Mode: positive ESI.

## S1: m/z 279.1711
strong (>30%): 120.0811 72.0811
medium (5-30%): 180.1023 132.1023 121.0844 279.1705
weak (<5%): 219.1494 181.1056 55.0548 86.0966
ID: C15H23N2O3+; most likely C15H22N2O3 as [M+H]+. No structure assigned. Likely class: Carboxylic acids and derivatives. Confidence 0.99. It comes off at 167 s.
Candidates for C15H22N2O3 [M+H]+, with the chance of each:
- COC(=O)C(Cc1ccccc1)NC(=O)C(N)C(C)C (0.20)
- not listed (0.80)
Annotated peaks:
- 72.0811: C4H10N+
- 120.0811: C8H10N+ (C7H13NO3 lost)
- 132.1023: C6H14NO2+ (C9H9NO lost)
- 180.1023: C10H14NO2+ (C5H9NO lost)
- 279.1705: precursor

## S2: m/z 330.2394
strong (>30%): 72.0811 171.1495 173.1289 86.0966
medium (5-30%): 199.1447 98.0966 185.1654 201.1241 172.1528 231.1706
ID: C16H32N3O4+; most likely C16H31N3O4 as [M+H]+. No structure assigned. Confidence 0.95. It comes off at 150 s.
Candidates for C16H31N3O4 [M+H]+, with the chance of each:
- Val-Val-Leu, CC(C)CC(NC(=O)C(NC(=O)C(N)C(C)C)C(C)C)C(=O)O (0.29)
- Val-Val-Ile, CCC(C)C(NC(=O)C(NC(=O)C(N)C(C)C)C(C)C)C(=O)O (0.18)
- not listed (0.53)
Annotated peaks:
- 72.0811: C4H10N+
- 86.0966: C5H12N+
- 98.0966: C6H12N+
- 171.1495: C9H19N2O+ (C7H13NO3 lost)
- 173.1289: C8H17N2O2+ (C8H15NO2 lost)
- 185.1654: C10H21N2O+ (C6H11NO3 lost)
- 199.1447: C10H19N2O2+ (C6H13NO2 lost)
- 201.1241: C9H17N2O3+ (C7H15NO lost)
- 231.1706: C11H23N2O3+ (C5H9NO lost)

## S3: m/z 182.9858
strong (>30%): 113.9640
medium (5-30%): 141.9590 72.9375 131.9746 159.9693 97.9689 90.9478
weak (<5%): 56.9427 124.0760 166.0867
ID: Likely inorganic or metal-containing ion. Confidence 0.80. It comes off at 131 s.

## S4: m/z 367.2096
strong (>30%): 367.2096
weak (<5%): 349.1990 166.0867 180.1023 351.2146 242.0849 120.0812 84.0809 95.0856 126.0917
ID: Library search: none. No formula scored well. Neutral losses: H2O to 349.1990. By mass alone: 126.0917 C7H12NO+, 120.0812 C8H10N+, 95.0856 C7H11+, 84.0809 C5H10N+. It comes off at 200 s.

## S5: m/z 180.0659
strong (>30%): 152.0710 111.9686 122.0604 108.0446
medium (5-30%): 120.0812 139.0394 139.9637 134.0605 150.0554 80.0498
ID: Best ion formula, uncertain: C9H10NO3+. Confidence 0.77. It comes off at 99 s.
Candidates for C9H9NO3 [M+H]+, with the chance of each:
- CC1C(=O)OCc2ccc(C=O)n21 (0.22)
- not listed (0.78)
Annotated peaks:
- 80.0498: C5H6N+ (C4H4O3 lost)
- 108.0446: C6H6NO+ (C3H4O2 lost)
- 122.0604: C7H8NO+ (C2H2O2 lost)
- 134.0605: C8H8NO+ (CH2O2 lost)
- 139.0394: C7H7O3+ (C2H3N lost)
- 150.0554: C8H8NO2+ (CH2O lost)
- 152.0710: C8H10NO2+ (CO lost)

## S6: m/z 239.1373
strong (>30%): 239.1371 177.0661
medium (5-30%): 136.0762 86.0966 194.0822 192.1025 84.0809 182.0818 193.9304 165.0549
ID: Best ion formula, uncertain: C10H20N2NaO3+. Another ion of the same compound would help confirm this. It comes off at 126 s.

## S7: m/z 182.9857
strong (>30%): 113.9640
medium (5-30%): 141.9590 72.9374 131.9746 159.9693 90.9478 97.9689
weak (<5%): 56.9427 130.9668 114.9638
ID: Likely inorganic or metal-containing ion. Confidence 0.80. It comes off at 196 s.

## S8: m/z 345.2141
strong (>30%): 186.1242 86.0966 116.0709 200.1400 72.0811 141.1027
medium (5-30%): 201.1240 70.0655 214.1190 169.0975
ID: [M+H]+ of C15H28N4O5; a weak lead is Asn-Ile-Val, CCC(C)C(NC(=O)C(N)CC(N)=O)C(=O)NC(C(=O)O)C(C)C or something close to it. Confidence 0.52. It comes off at 120 s.
Candidates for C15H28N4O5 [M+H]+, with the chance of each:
- Asn-Ile-Val, CCC(C)C(NC(=O)C(N)CC(N)=O)C(=O)NC(C(=O)O)C(C)C (0.29)
- Asn-Leu-Val, CC(C)CC(NC(=O)C(N)CC(N)=O)C(=O)NC(C(=O)O)C(C)C (0.07)
- not listed (0.64)
Annotated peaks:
- 70.0655: C4H8N+
- 72.0811: C4H10N+
- 86.0966: C5H12N+
- 116.0709: C5H10NO2+
- 141.1027: C7H13N2O+
- 169.0975: C8H13N2O2+ (C7H16N2O3 lost)
- 186.1242: C8H16N3O2+ (C7H13NO3 lost)
- 200.1400: C9H18N3O2+ (C6H11NO3 lost)
- 201.1240: C9H17N2O3+ (C6H12N2O2 lost)
- 214.1190: C9H16N3O3+ (C6H13NO2 lost)

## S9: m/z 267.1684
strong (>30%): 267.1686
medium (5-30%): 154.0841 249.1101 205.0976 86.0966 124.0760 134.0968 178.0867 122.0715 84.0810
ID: Best ion formula, uncertain: C12H24N2NaO3+. A better scan would help confirm this. Confidence 0.82. It comes off at 130 s.
Candidates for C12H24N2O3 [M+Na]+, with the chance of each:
- Leucylleucine, CC(C)CC(N)C(=O)NC(CC(C)C)C(=O)O (0.10)
- H-Ile-Leu-OH, CCC(C)C(N)C(=O)NC(CC(C)C)C(=O)O (0.07)
- Isoleucylisoleucine, CCC(C)C(N)C(=O)NC(C(=O)O)C(C)CC (0.04)
- not listed (0.79)
Annotated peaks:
- 84.0810: C5H10N+ (C7H14NNaO3 lost)
- 86.0966: C5H12N+ (C7H12NNaO3 lost)
- 124.0760: C7H10NO+ (C5H14NNaO2 lost)
- 134.0968: C9H12N+ (C3H12NNaO3 lost)
- 154.0841: C6H13NNaO2+ (C6H11NO lost)
- 267.1686: precursor

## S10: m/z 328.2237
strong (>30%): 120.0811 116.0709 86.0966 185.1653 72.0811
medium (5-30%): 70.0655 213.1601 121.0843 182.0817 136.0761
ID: [M+H]+ of C16H29N3O4; a weak lead is Leu-Val-Pro, CC(C)CC(N)C(=O)NC(C(=O)N1CCCC1C(=O)O)C(C)C or something close to it. Likely class: Carboxylic acids and derivatives. Confidence 0.52. It comes off at 129 s.
Candidates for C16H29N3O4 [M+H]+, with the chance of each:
- Val-Ile-Pro, CCC(C)C(NC(=O)C(N)C(C)C)C(=O)N1CCCC1C(=O)O (0.15)
- Val-Leu-Pro, CC(C)CC(NC(=O)C(N)C(C)C)C(=O)N1CCCC1C(=O)O (0.14)
- Leu-Val-Pro, CC(C)CC(N)C(=O)NC(C(=O)N1CCCC1C(=O)O)C(C)C (0.08)
- Ile-Val-Pro, CCC(C)C(N)C(=O)NC(C(=O)N1CCCC1C(=O)O)C(C)C (0.05)
- not listed (0.58)
Annotated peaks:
- 70.0655: C4H8N+
- 72.0811: C4H10N+
- 86.0966: C5H12N+
- 116.0709: C5H10NO2+
- 120.0811: C8H10N+
- 136.0761: C8H10NO+ (C8H20N2O3 lost)
- 182.0817: C9H12NO3+ (C7H18N2O lost)
- 185.1653: C10H21N2O+ (C6H9NO3 lost)
- 213.1601: C11H21N2O2+ (C5H9NO2 lost)

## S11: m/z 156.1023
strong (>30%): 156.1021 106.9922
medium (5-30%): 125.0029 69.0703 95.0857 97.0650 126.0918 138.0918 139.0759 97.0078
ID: C8H14NO2+; most likely C8H13NO2 as [M+H]+. No structure assigned. Confidence 0.80. It comes off at 133 s.
Annotated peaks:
- 69.0703: C5H9+ (C3H5NO2 lost)
- 95.0857: C7H11+ (CH3NO2 lost)
- 97.0650: C6H9O+ (C2H5NO lost)
- 126.0918: C7H12NO+ (CH2O lost)
- 138.0918: C8H12NO+ (H2O lost)
- 139.0759: C8H11O2+ (NH3 lost)
- 156.1021: precursor

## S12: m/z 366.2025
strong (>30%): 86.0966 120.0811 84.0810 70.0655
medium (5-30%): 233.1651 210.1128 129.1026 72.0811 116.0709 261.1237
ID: [M+H]+ of C18H27N3O5; a weak lead is Ser-Leu-Phe, CC(C)CC(NC(=O)C(N)CO)C(=O)NC(Cc1ccccc1)C(=O)O or something close to it. Likely class: Polypeptides. Confidence 0.52. It comes off at 126 s.
Annotated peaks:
- 70.0655: C4H8N+
- 72.0811: C4H10N+
- 84.0810: C5H10N+
- 86.0966: C5H12N+
- 116.0709: C5H10NO2+
- 120.0811: C8H10N+
- 129.1026: C6H13N2O+
- 210.1128: C11H16NO3+ (C7H12N2O2 lost)
- 233.1651: C14H21N2O+ (C4H7NO4 lost)
- 261.1237: C14H17N2O3+ (C4H11NO2 lost)

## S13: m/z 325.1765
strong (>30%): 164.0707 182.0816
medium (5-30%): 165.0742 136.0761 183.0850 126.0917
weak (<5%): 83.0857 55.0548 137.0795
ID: Best ion formula, uncertain: C16H25N2O5+. Another ion of the same compound would help confirm this. Confidence 0.56. It comes off at 161 s.
Annotated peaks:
- 126.0917: C7H12NO+ (C9H13NO4 lost)
- 136.0761: C8H10NO+ (C8H15NO4 lost)
- 164.0707: C9H10NO2+ (C7H15NO3 lost)
- 182.0816: C9H12NO3+ (C7H13NO2 lost)

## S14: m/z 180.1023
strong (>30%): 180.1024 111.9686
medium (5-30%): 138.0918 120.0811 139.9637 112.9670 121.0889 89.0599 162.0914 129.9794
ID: Ion formula C10H14NO2+; adduct and structure open. It comes off at 197 s.

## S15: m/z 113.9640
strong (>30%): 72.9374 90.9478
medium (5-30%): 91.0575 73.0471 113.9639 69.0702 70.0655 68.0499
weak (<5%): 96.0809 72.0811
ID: Likely iron adduct ion: FeC2H4NO+. Confidence 0.97. It comes off at 125 s.

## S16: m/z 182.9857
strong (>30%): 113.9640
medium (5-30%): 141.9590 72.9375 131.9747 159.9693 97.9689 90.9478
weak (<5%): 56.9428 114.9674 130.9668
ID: Likely inorganic or metal-containing ion. Confidence 0.80. It comes off at 110 s.

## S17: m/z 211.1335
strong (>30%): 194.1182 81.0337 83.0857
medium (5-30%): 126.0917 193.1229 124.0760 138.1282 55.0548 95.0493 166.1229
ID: C12H19O3+; most likely C12H18O3 as [M+H]+. No structure assigned. It comes off at 169 s.

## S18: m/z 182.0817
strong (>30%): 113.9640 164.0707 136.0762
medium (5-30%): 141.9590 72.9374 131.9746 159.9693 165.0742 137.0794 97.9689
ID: Best ion formula, uncertain: C9H12NO3+. Some main peaks are unassigned, so the spectrum may be mixed. It comes off at 162 s.

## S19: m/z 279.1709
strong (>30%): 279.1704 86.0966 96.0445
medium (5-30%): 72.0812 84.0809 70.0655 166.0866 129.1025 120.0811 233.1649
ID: [M+H]+ of C15H22N2O3; a weak lead is H-Leu-Phe-OH, CC(C)CC(N)C(=O)NC(Cc1ccccc1)C(=O)O or something close to it. Likely class: Carboxylic acids and derivatives. Confidence 0.56. It comes off at 142 s.
Candidates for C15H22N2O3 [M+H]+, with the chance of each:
- H-Leu-Phe-OH, CC(C)CC(N)C(=O)NC(Cc1ccccc1)C(=O)O (0.25)
- H-Ile-Phe, CCC(C)C(N)C(=O)NC(Cc1ccccc1)C(=O)O (0.08)
- not listed (0.67)
Annotated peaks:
- 70.0655: C4H8N+
- 72.0812: C4H10N+
- 84.0809: C5H10N+ (C10H13NO3 lost)
- 86.0966: C5H12N+ (C10H11NO3 lost)
- 96.0445: C5H6NO+ (C10H17NO2 lost)
- 120.0811: C8H10N+ (C7H13NO3 lost)
- 129.1025: C6H13N2O+ (C9H10O2 lost)
- 166.0866: C9H12NO2+ (C6H11NO lost)
- 233.1649: C14H21N2O+ (CH2O2 lost)
- 279.1704: precursor

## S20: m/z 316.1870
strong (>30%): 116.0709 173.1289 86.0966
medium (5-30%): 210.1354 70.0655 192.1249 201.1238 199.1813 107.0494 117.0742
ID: [M+H]+ of C14H25N3O5; a weak lead is Ser-Leu-Pro, CC(C)CC(NC(=O)C(N)CO)C(=O)N1CCCC1C(=O)O or something close to it. Likely class: Carboxylic acids and derivatives. Confidence 0.52. It comes off at 101 s.
Candidates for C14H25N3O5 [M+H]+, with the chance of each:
- Ser-Ile-Pro, CCC(C)C(NC(=O)C(N)CO)C(=O)N1CCCC1C(=O)O (0.17)
- Ser-Leu-Pro, CC(C)CC(NC(=O)C(N)CO)C(=O)N1CCCC1C(=O)O (0.05)
- Ile-Ser-Pro, CCC(C)C(N)C(=O)NC(CO)C(=O)N1CCCC1C(=O)O (0.05)
- not listed (0.73)
Annotated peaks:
- 70.0655: C4H8N+
- 86.0966: C5H12N+
- 107.0494: C7H7O+
- 116.0709: C5H10NO2+
- 173.1289: C8H17N2O2+ (C6H9NO3 lost)
- 199.1813: C11H23N2O+ (C3H3NO4 lost)
- 201.1238: C9H17N2O3+ (C5H9NO2 lost)

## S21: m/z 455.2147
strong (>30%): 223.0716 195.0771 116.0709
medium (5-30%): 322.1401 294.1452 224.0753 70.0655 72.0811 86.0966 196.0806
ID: Best ion formula, uncertain: C20H31N4O8+. The call may need more than this one scan. Confidence 0.63. It comes off at 106 s.
Annotated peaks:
- 70.0655: C4H8N+
- 72.0811: C4H10N+
- 86.0966: C5H12N+
- 116.0709: C5H10NO2+
- 195.0771: C9H11N2O3+
- 223.0716: C10H11N2O4+
- 294.1452: C14H20N3O4+ (C6H11NO4 lost)
- 322.1401: C15H20N3O5+ (C5H11NO3 lost)

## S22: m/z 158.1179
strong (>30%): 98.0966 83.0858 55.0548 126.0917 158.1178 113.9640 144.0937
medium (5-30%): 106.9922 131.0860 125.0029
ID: C8H16NO2+; most likely C8H15NO2 as [M+H]+. No structure assigned. Confidence 0.84. It comes off at 168 s.
Annotated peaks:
- 55.0548: C4H7+ (C4H9NO2 lost)
- 83.0858: C6H11+ (C2H5NO2 lost)
- 98.0966: C6H12N+ (C2H4O2 lost)
- 126.0917: C7H12NO+ (CH4O lost)
- 158.1178: precursor

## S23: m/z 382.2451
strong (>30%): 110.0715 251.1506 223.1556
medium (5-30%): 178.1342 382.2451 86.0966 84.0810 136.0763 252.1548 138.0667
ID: [M+H]+ of C18H31N5O4; a weak lead is CCC(C)C(NC(=O)C(NC(=O)C(N)Cc1cnc[nH]1)C(C)CC)C(=O)O or something close to it. Likely class: Polypeptides. Confidence 0.52. It comes off at 110 s.
Candidates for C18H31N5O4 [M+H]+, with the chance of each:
- CC(C)CC(NC(=O)C(CC(C)C)NC(=O)C(N)Cc1cnc[nH]1)C(=O)O (0.16)
- CCC(C)C(NC(=O)C(CC(C)C)NC(=O)C(N)Cc1cnc[nH]1)C(=O)O (0.08)
- CCC(C)C(NC(=O)C(NC(=O)C(N)Cc1cnc[nH]1)C(C)CC)C(=O)O (0.08)
- CCC(C)C(NC(=O)C(N)Cc1cnc[nH]1)C(=O)NC(CC(C)C)C(=O)O (0.06)
- not listed (0.62)
Annotated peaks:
- 84.0810: C5H10N+
- 86.0966: C5H12N+
- 110.0715: C5H8N3+
- 136.0763: C8H10NO+
- 138.0667: C6H8N3O+
- 178.1342: C10H16N3+
- 223.1556: C11H19N4O+ (C7H13NO3 lost)
- 251.1506: C12H19N4O2+ (C6H13NO2 lost)
- 382.2451: precursor

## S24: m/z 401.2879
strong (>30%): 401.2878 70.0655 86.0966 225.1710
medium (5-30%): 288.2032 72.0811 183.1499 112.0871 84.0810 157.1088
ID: C18H37N6O4+; most likely C18H36N6O4 as [M+H]+. No structure assigned. Likely class: Polypeptides. Confidence 0.96. It comes off at 99 s.
Candidates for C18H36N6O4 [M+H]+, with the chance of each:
- Arg-Ile-Ile, CCC(C)C(NC(=O)C(NC(=O)C(N)CCCN=C(N)N)C(C)CC)C(=O)O (0.08)
- Arg-Ile-Leu, CCC(C)C(NC(=O)C(N)CCCN=C(N)N)C(=O)NC(CC(C)C)C(=O)O (0.04)
- Arg-Leu-Ile, CCC(C)C(NC(=O)C(CC(C)C)NC(=O)C(N)CCCN=C(N)N)C(=O)O (0.04)
- not listed (0.84)
Annotated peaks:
- 70.0655: C4H8N+
- 72.0811: C4H10N+
- 84.0810: C5H10N+
- 86.0966: C5H12N+
- 112.0871: C5H10N3+
- 157.1088: C6H13N4O+
- 183.1499: C10H19N2O+
- 225.1710: C11H21N4O+ (C7H16N2O3 lost)
- 288.2032: C12H26N5O3+ (C6H11NO lost)
- 401.2878: precursor

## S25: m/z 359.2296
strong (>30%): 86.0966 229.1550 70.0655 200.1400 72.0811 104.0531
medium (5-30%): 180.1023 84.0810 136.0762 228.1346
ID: [M+H]+ of C16H30N4O5; a weak lead is Asn-Leu-Ile, CCC(C)C(NC(=O)C(CC(C)C)NC(=O)C(N)CC(N)=O)C(=O)O or something close to it. Likely class: Polypeptides. Confidence 0.51. It comes off at 150 s.
Annotated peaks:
- 70.0655: C4H8N+
- 72.0811: C4H10N+
- 84.0810: C5H10N+
- 86.0966: C5H12N+
- 136.0762: C8H10NO+
- 180.1023: C10H14NO2+ (C6H17N3O3 lost)
- 200.1400: C9H18N3O2+ (C7H13NO3 lost)
- 228.1346: C10H18N3O3+ (C6H13NO2 lost)
- 229.1550: C11H21N2O3+ (C5H10N2O2 lost)

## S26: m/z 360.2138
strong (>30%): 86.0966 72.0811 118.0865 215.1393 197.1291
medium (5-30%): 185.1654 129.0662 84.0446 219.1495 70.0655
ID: [M+H]+ of C16H29N3O6; a weak lead is Glu-Ile-Val, CCC(C)C(NC(=O)C(N)CCC(=O)O)C(=O)NC(C(=O)O)C(C)C or something close to it. Likely class: Polypeptides. Confidence 0.51. It comes off at 121 s.
Candidates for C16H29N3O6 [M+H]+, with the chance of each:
- Glu-Ile-Val, CCC(C)C(NC(=O)C(N)CCC(=O)O)C(=O)NC(C(=O)O)C(C)C (0.34)
- Glu-Leu-Val, CC(C)CC(NC(=O)C(N)CCC(=O)O)C(=O)NC(C(=O)O)C(C)C (0.09)
- not listed (0.57)
Annotated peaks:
- 70.0655: C4H8N+
- 72.0811: C4H10N+
- 84.0446: C4H6NO+
- 86.0966: C5H12N+
- 118.0865: C5H12NO2+
- 129.0662: C5H9N2O2+
- 185.1654: C10H21N2O+ (C6H9NO5 lost)
- 197.1291: C10H17N2O2+ (C6H13NO4 lost)
- 215.1393: C10H19N2O3+ (C6H11NO3 lost)
- 219.1495: C13H19N2O+ (C3H11NO5 lost)

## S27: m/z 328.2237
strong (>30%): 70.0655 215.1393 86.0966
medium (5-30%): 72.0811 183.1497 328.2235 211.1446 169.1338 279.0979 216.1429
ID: [M+H]+ of C16H29N3O4; a weak lead is CCC(C)C(NC(=O)C1CCCN1C(=O)C(N)C(C)C)C(=O)O or something close to it. Confidence 0.52. It comes off at 140 s.
Candidates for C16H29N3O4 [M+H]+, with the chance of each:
- Ile-Pro-Val, CCC(C)C(N)C(=O)N1CCCC1C(=O)NC(C(=O)O)C(C)C (0.28)
- Leu-Pro-Val, CC(C)CC(N)C(=O)N1CCCC1C(=O)NC(C(=O)O)C(C)C (0.10)
- CCC(C)C(NC(=O)C1CCCN1C(=O)C(N)C(C)C)C(=O)O (0.03)
- not listed (0.59)
Annotated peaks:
- 70.0655: C4H8N+
- 72.0811: C4H10N+
- 86.0966: C5H12N+
- 169.1338: C9H17N2O+ (C7H13NO3 lost)
- 183.1497: C10H19N2O+ (C6H11NO3 lost)
- 211.1446: C11H19N2O2+ (C5H11NO2 lost)
- 215.1393: C10H19N2O3+ (C6H11NO lost)
- 328.2235: precursor

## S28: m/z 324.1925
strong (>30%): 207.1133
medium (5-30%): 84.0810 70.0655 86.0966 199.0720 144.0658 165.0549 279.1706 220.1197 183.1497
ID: Best ion formula, uncertain: C16H26N3O4+. Confidence 0.69. It comes off at 115 s.
Annotated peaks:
- 70.0655: C4H8N+
- 84.0810: C5H10N+
- 86.0966: C5H12N+
- 144.0658: C6H10NO3+ (C10H16N2O lost)
- 165.0549: C9H9O3+ (C7H17N3O lost)
- 183.1497: C10H19N2O+ (C6H7NO3 lost)
- 199.0720: C8H11N2O4+ (C8H15N lost)
- 207.1133: C11H15N2O2+ (C5H11NO2 lost)
- 279.1706: C15H23N2O3+ (CH3NO lost)

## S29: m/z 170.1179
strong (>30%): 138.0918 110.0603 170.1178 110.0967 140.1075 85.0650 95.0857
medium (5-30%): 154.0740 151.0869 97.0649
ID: C9H16NO2+; most likely C9H15NO2 as [M+H]+. No structure assigned. Confidence 0.82. It comes off at 134 s.
Annotated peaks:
- 85.0650: C5H9O+ (C4H7NO lost)
- 95.0857: C7H11+ (C2H5NO2 lost)
- 97.0649: C6H9O+ (C3H7NO lost)
- 110.0603: C6H8NO+ (C3H8O lost)
- 110.0967: C7H12N+ (C2H4O2 lost)
- 138.0918: C8H12NO+ (CH4O lost)
- 140.1075: C8H14NO+ (CH2O lost)
- 170.1178: precursor

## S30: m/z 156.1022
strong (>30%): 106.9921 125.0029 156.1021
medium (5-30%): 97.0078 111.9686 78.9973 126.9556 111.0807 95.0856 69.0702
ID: Best ion formula, uncertain: C8H14NO2+. A better scan would help confirm this. Some main peaks are unassigned, so the spectrum may be mixed. It comes off at 111 s.

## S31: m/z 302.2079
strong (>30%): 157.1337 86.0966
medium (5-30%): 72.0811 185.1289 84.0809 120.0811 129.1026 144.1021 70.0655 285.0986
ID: [M+H]+ of C14H27N3O4; a weak lead is Ala-Ile-Val, CCC(C)C(NC(=O)C(C)N)C(=O)NC(C(=O)O)C(C)C or something close to it. Confidence 0.52. It comes off at 124 s.
Candidates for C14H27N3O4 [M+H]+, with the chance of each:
- Ala-Ile-Val, CCC(C)C(NC(=O)C(C)N)C(=O)NC(C(=O)O)C(C)C (0.52)
- Ala-Leu-Val, CC(C)CC(NC(=O)C(C)N)C(=O)NC(C(=O)O)C(C)C (0.06)
- not listed (0.42)
Annotated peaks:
- 70.0655: C4H8N+
- 72.0811: C4H10N+
- 84.0809: C5H10N+
- 86.0966: C5H12N+
- 120.0811: C8H10N+ (C6H18N2O4 lost)
- 129.1026: C6H13N2O+ (C8H15NO3 lost)
- 144.1021: C7H14NO2+ (C7H14N2O2 lost)
- 157.1337: C8H17N2O+ (C6H11NO3 lost)
- 185.1289: C9H17N2O2+ (C5H11NO2 lost)

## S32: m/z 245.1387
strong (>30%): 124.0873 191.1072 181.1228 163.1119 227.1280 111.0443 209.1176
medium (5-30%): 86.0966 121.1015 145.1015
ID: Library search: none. No formula scored well. Neutral losses: H2O to 227.1280, 2 H2O to 209.1176, 3 H2O to 191.1072, CH2O2 + H2O to 181.1228. By mass alone: 124.0873 C6H10N3+, 121.1015 C9H13+, 111.0443 C6H7O2+, 86.0966 C5H12N+. It comes off at 196 s.

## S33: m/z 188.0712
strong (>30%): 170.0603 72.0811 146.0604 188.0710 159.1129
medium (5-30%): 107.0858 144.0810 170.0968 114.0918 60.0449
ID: Ion formula C11H10NO2+; adduct and structure open. Possibly formed in the source. It comes off at 128 s.

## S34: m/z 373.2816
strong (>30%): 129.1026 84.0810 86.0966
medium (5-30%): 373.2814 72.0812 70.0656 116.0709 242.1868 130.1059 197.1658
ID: [M+H]+ of C18H36N4O4; a weak lead is Lys-Ile-Leu, CCC(C)C(NC(=O)C(N)CCCCN)C(=O)NC(CC(C)C)C(=O)O or something close to it. Likely class: Polypeptides. Confidence 0.52. It comes off at 123 s.
Annotated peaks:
- 70.0656: C4H8N+
- 72.0812: C4H10N+
- 84.0810: C5H10N+
- 86.0966: C5H12N+
- 116.0709: C5H10NO2+
- 129.1026: C6H13N2O+
- 197.1658: C11H21N2O+ (C7H16N2O3 lost)
- 242.1868: C12H24N3O2+ (C6H13NO2 lost)
- 373.2814: precursor

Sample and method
Sample origin: Homo sapiens
Mass spectrometer: Q Exactive
Study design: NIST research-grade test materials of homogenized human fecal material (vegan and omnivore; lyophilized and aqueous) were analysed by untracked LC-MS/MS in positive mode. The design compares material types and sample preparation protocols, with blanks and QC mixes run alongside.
Material: feces
Treatment: omnivore diet
Extract: methanol-water (1:1)
Method: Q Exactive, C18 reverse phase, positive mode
Material form: lyophilized
Project: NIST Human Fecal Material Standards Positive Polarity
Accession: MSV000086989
